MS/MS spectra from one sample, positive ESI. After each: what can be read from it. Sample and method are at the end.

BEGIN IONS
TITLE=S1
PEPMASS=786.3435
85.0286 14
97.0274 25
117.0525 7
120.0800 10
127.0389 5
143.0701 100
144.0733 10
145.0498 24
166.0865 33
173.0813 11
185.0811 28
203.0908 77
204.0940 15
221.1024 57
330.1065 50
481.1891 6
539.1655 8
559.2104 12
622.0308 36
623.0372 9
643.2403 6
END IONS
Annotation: Fragments with one fitting formula: 166.0865 C9H12NO2+, 143.0701 C7H11O3+, 127.0389 C6H7O3+, 120.0800 C8H10N+, 85.0286 C4H5O2+. Retention time: 0.5 min.

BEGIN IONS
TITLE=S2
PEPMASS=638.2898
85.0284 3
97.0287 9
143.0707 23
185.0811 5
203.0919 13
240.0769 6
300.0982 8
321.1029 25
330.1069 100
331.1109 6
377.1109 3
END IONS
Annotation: Fragments with one fitting formula: 143.0707 C7H11O3+, 97.0287 C5H5O2+. Retention time: 0.5 min.

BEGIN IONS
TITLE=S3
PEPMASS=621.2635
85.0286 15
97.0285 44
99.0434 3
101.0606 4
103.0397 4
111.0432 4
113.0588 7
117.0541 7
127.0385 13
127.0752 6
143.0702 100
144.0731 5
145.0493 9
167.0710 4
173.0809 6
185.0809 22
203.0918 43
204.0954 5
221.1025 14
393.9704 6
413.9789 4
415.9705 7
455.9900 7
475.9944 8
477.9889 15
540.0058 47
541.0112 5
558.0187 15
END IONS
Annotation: Fragments with one fitting formula: 143.0702 C7H11O3+, 127.0752 C7H11O2+, 117.0541 C5H9O3+, 97.0285 C5H5O2+, 85.0286 C4H5O2+. Retention time: 0.4 min.

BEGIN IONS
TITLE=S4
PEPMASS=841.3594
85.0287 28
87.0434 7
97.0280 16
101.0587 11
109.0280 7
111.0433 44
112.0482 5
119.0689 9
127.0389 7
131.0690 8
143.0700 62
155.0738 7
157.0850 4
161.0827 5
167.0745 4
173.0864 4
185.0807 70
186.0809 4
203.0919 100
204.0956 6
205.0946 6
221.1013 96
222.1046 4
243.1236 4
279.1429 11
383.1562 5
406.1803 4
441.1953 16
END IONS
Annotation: Fragments with one fitting formula: 143.0700 C7H11O3+, 127.0389 C6H7O3+, 87.0434 C4H7O2+, 85.0287 C4H5O2+. Retention time: 2.4 min.

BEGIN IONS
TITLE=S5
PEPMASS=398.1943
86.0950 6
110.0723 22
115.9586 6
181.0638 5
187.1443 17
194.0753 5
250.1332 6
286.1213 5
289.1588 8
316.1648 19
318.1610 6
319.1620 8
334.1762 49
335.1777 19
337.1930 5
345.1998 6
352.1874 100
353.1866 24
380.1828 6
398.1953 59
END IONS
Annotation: Precursor loses CH2O2 to 352.1874, CH2O2 + H2O to 334.1762. Candidate ion formulas, none certain: C18H28N3O7+ (score 0.75, explains 58%). Top candidate: [M+H]+ of C18H27N3O7. Under C18H28N3O7+: main product ions: 380.1828 C18H26N3O6+, 352.1874 C17H26N3O5+, 334.1762 C17H24N3O4+, 316.1648 C17H22N3O3+, 250.1332 C16H16N3+, 187.1443 C9H19N2O2+, 181.0638 C13H9O+. Retention time: 2.6 min.

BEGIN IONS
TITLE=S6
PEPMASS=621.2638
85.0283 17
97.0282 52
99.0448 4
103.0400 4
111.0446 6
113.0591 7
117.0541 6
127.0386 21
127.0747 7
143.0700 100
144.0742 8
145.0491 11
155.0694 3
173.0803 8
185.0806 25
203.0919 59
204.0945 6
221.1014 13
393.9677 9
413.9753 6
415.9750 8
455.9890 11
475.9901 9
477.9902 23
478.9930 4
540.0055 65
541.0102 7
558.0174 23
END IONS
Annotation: Fragments with one fitting formula: 143.0700 C7H11O3+, 117.0541 C5H9O3+, 111.0446 C6H7O2+, 97.0282 C5H5O2+, 85.0283 C4H5O2+. Retention time: 0.4 min.

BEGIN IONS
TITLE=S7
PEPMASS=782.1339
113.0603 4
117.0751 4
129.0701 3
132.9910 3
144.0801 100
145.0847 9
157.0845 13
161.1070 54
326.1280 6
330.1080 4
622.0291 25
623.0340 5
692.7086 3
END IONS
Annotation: Fragments with one fitting formula: 161.1070 C10H13N2+, 144.0801 C10H10N+. Retention time: 1.2 min.

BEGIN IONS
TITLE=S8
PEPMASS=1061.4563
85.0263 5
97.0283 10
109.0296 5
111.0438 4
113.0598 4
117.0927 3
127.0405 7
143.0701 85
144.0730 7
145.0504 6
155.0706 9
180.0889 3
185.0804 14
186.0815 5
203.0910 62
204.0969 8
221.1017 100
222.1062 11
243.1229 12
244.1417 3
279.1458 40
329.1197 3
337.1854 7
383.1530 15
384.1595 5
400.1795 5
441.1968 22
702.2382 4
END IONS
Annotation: Fragments with one fitting formula: 155.0706 C8H11O3+, 143.0701 C7H11O3+, 97.0283 C5H5O2+. Retention time: 2.4 min.

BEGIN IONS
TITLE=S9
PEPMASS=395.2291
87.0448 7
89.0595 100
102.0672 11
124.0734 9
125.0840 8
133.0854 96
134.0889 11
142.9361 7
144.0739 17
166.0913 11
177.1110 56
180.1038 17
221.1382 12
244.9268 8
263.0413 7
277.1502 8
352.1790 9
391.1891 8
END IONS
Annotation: Likely magnesium adduct ion: MgC18H33N3O5+. (p = 0.52). Retention time: 3.7 min.

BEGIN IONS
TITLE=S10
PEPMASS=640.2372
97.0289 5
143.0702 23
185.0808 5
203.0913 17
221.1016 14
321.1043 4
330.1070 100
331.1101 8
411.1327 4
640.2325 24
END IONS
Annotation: Fragments with one fitting formula: 143.0702 C7H11O3+. Retention time: 0.5 min.

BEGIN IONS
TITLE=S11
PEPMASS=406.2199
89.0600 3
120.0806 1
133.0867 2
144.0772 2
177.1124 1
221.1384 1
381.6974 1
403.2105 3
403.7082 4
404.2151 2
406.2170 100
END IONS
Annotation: Fragments with one fitting formula: 120.0806 C8H10N+, 89.0600 C4H9O2+. Commonly read as 89.0600 (polyethylene glycol unit), though other structures fit. Retention time: 3.7 min.

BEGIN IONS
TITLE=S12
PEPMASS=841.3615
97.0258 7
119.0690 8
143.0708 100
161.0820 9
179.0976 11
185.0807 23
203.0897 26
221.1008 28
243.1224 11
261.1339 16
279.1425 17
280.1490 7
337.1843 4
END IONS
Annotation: Fragments with one fitting formula: 161.0820 C8H9N4+, 143.0708 C7H11O3+. Retention time: 1.8 min.

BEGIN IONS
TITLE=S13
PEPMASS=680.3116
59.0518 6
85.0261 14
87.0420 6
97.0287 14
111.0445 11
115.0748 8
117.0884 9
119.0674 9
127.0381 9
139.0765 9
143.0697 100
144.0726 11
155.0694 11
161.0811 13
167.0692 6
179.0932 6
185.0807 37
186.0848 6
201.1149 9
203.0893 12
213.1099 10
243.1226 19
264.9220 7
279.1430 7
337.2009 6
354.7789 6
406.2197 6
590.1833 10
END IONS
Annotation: Fragments with one fitting formula: 111.0445 C6H7O2+, 97.0287 C5H5O2+. Retention time: 2.3 min.

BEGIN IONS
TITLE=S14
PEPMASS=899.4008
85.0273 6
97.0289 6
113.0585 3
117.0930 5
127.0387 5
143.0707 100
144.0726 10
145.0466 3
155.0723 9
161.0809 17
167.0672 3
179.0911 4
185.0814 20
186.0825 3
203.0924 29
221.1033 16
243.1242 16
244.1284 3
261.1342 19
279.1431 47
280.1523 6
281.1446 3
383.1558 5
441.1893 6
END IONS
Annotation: Fragments with one fitting formula: 161.0809 C7H13O4+, 143.0707 C7H11O3+, 97.0289 C5H5O2+. Retention time: 2.6 min.

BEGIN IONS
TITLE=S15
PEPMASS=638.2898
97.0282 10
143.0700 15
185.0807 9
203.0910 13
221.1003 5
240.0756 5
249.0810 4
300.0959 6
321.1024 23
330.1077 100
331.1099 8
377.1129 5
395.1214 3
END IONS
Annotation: Fragments with one fitting formula: 143.0700 C7H11O3+, 97.0282 C5H5O2+. Candidate ion formulas, none certain: C37H40N3O7+ (score 0.10, explains 87%). Retention time: 0.5 min.

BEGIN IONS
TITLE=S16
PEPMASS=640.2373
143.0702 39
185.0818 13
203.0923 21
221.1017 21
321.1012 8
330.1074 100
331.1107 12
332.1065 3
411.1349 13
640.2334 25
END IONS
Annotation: Fragments with one fitting formula: 143.0702 C7H11O3+. Retention time: 0.4 min.

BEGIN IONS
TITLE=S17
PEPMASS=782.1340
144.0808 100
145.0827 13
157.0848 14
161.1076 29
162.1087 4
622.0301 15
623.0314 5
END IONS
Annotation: Fragments with one fitting formula: 161.1076 C10H13N2+, 144.0808 C10H10N+. Retention time: 1.3 min.

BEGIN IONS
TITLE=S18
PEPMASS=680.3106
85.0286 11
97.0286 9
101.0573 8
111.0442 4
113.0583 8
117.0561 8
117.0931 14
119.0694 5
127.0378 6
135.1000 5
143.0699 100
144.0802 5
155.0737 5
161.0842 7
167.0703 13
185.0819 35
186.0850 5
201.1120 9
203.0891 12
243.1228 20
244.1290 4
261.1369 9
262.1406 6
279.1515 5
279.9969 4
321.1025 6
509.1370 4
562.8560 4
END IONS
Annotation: Fragments with one fitting formula: 143.0699 C7H11O3+, 119.0694 C5H11O3+, 97.0286 C5H5O2+, 85.0286 C4H5O2+. Retention time: 2.3 min.

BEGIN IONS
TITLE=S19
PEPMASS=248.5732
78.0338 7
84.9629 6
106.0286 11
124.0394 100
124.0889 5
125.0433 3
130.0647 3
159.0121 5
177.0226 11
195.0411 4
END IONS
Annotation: Unassigned. Retention time: 2.8 min.

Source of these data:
Source: Homo sapiens
MS platform: maXis
Preparation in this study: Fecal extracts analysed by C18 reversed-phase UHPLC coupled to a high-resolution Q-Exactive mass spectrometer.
Run details: material: feces; clinical group: Crohn's disease
Title: IBD Severity Part 2 Human Samples
Keywords: Human, IBD, Fecal, Serum
